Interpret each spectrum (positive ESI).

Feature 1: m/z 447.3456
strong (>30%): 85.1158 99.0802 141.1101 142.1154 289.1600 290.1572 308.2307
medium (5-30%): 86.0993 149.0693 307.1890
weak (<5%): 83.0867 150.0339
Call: Best ion formula, uncertain: C28H47O4+. Much of the strong signal is not assigned to this ion. Observed at 28.3 min.

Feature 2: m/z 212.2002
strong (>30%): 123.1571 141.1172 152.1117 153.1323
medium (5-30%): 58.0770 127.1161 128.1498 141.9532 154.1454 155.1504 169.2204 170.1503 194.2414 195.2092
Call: Best ion formula, uncertain: C13H26NO+. Much of the strong signal is not assigned to this ion. Observed at 28.7 min.

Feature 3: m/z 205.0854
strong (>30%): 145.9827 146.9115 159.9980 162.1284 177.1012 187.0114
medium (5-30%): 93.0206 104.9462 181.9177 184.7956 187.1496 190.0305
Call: Composition C12H13O3+; not identified further. A better scan would help confirm this. Observed at 29.1 min.

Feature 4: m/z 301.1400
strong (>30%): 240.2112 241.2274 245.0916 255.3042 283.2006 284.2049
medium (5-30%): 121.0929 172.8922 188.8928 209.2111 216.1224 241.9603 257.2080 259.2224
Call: Best ion formula, uncertain: C16H22NaO4+. A better scan would help confirm this. Observed at 28.2 min.

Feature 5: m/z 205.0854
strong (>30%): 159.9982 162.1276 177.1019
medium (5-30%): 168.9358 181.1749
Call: Composition C12H13O3+; not identified further. A better scan would help confirm this. Observed at 28.4 min.

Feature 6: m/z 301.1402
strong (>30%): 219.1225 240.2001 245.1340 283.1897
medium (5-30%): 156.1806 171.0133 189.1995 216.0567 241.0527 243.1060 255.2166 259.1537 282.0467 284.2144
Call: Best ion formula, uncertain: C16H22NaO4+. A better scan would help confirm this. Much of the strong signal is not assigned to this ion. Observed at 29.9 min.

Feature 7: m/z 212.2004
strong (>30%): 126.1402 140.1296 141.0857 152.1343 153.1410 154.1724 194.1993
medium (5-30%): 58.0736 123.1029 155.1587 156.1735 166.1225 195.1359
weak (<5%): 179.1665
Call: Best ion formula, uncertain: C13H26NO+. Much of the strong signal is not assigned to this ion. Observed at 29.6 min.

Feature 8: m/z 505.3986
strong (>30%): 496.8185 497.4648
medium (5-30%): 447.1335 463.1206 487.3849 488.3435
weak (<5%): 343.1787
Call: Best ion formula, uncertain: C30H53N2O4+. A better scan would help confirm this. Much of the strong signal is not assigned to this ion. Observed at 28.3 min.

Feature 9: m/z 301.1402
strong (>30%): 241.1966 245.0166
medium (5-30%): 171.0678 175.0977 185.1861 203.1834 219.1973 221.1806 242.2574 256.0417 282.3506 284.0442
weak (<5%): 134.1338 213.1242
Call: Best ion formula, uncertain: C16H22NaO4+. A better scan would help confirm this. Observed at 29.5 min.

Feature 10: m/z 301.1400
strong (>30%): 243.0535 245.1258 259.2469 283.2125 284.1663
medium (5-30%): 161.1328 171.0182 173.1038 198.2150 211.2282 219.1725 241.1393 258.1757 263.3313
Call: Best ion formula, uncertain: C16H22NaO4+. A better scan would help confirm this. Much of the strong signal is not assigned to this ion. Observed at 29.4 min.

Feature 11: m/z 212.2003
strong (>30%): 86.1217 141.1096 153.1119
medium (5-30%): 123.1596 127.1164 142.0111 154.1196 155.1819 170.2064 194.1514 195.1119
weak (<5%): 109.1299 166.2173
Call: Best ion formula, uncertain: C13H26NO+. A better scan would help confirm this. Much of the strong signal is not assigned to this ion. Observed at 28.9 min.

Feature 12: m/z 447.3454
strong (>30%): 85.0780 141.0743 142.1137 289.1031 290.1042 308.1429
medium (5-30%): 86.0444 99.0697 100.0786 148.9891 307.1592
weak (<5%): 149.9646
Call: Best ion formula, uncertain: C28H47O4+. A better scan would help confirm this. Much of the strong signal is not assigned to this ion. Observed at 28.1 min.

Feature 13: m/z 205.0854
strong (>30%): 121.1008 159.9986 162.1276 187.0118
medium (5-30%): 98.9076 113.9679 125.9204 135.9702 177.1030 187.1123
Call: Best ion formula, uncertain: C12H13O3+. A better scan would help confirm this. Observed at 28.0 min.

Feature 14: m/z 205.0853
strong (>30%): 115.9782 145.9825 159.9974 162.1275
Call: Composition C12H13O3+; not identified further. A better scan would help confirm this. Observed at 28.2 min.

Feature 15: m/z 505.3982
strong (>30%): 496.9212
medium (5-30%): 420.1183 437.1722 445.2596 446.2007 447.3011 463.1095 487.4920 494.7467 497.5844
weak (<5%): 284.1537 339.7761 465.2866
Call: Best ion formula, uncertain: C30H53N2O4+. A better scan would help confirm this. Much of the strong signal is not assigned to this ion. Observed at 29.8 min.

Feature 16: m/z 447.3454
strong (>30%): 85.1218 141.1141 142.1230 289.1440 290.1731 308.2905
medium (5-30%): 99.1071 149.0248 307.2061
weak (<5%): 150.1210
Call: Best ion formula, uncertain: C28H47O4+. A better scan would help confirm this. Much of the strong signal is not assigned to this ion. Observed at 29.5 min.

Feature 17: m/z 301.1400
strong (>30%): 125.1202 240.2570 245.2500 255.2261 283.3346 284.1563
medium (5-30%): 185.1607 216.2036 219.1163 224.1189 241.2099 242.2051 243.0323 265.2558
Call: Best ion formula, uncertain: C16H22NaO4+. A better scan would help confirm this. Much of the strong signal is not assigned to this ion. Observed at 28.9 min.

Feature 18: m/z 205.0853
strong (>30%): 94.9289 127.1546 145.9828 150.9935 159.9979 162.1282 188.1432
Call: Best ion formula, uncertain: C12H13O3+. A better scan would help confirm this. Observed at 28.7 min.

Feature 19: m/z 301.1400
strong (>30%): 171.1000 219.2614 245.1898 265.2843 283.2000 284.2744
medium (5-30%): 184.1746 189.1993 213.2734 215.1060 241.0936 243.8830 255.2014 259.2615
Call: Best ion formula, uncertain: C16H22NaO4+. A better scan would help confirm this. Much of the strong signal is not assigned to this ion. Observed at 28.5 min.

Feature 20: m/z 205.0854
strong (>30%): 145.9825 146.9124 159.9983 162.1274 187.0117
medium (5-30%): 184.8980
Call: Best ion formula, uncertain: C12H13O3+. A better scan would help confirm this. Observed at 29.5 min.

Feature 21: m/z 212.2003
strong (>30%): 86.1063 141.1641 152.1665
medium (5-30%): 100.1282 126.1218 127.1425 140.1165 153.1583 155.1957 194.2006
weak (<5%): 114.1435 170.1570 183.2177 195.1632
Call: Best ion formula, uncertain: C13H26NO+. A better scan would help confirm this. Much of the strong signal is not assigned to this ion. Observed at 28.0 min.

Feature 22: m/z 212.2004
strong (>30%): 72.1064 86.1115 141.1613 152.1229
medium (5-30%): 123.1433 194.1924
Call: Best ion formula, uncertain: C13H26NO+. A better scan would help confirm this. Much of the strong signal is not assigned to this ion. Observed at 29.9 min.

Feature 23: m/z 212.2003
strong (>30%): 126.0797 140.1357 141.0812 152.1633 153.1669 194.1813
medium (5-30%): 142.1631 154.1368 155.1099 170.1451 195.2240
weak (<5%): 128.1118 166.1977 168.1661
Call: Best ion formula, uncertain: C13H26NO+. A better scan would help confirm this. Much of the strong signal is not assigned to this ion. Observed at 29.2 min.

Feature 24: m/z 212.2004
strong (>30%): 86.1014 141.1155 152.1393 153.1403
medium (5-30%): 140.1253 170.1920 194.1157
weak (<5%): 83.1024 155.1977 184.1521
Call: Best ion formula, uncertain: C13H26NO+. A better scan would help confirm this. Much of the strong signal is not assigned to this ion. Observed at 28.3 min.

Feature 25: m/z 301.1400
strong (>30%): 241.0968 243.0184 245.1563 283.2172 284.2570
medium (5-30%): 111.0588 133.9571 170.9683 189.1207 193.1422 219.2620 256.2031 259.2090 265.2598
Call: Best ion formula, uncertain: C16H22NaO4+. A better scan would help confirm this. Much of the strong signal is not assigned to this ion. Observed at 29.0 min.

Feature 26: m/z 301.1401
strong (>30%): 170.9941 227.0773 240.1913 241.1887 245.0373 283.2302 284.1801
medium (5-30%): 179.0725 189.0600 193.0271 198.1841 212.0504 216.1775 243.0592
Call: Best ion formula, uncertain: C16H22NaO4+. A better scan would help confirm this. Much of the strong signal is not assigned to this ion. Observed at 28.4 min.

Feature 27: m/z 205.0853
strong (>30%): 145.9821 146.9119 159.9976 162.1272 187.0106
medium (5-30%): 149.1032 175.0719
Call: Composition C12H13O3+; not identified further. A better scan would help confirm this. Observed at 29.8 min.

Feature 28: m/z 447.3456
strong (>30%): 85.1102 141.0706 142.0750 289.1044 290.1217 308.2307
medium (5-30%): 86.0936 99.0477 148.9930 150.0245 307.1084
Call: Best ion formula, uncertain: C28H47O4+. A better scan would help confirm this. Much of the strong signal is not assigned to this ion. Observed at 28.8 min.

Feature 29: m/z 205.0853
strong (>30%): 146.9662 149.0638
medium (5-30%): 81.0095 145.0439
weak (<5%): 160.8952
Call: Best ion formula, uncertain: C12H13O3+. A better scan would help confirm this. Much of the strong signal is not assigned to this ion. Observed at 29.9 min.

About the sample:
Acquired on: LTQ Velos ETD
Study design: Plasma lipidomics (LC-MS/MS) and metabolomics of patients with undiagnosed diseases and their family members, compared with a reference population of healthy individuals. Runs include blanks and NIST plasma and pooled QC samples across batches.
Run type: blank
Method: LC-MS/MS lipidomics, positive mode
Data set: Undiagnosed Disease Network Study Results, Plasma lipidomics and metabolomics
